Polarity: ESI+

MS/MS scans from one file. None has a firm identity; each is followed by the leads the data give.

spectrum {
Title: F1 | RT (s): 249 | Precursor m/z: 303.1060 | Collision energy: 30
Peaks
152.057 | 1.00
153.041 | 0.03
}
[2M+H]+ of C5H5N5O; best candidate, uncertain: guanine, Nc1nc(O)c2[nH]cnc2n1. Another ion of the same compound would help confirm this. Confidence 0.68.
Assigned peaks: 152.057 C5H6N5O+

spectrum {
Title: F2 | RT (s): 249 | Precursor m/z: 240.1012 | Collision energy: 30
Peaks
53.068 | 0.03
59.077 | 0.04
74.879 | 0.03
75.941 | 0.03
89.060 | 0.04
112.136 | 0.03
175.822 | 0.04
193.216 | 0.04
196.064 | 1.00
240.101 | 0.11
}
Ranked ion formulas (unconfirmed): C7H18N3O4S+ (48% of fragment height).

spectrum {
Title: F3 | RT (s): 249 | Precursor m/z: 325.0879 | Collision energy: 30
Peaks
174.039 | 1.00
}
Likely guanine, Nc1nc(O)c2[nH]cnc2n1 (C5H5N5O, [2M+Na]+). Class: Imidazopyrimidines. Another ion of the same compound would help confirm this. Confidence 0.82.
Assigned peaks: 174.039 C5H5N5NaO+
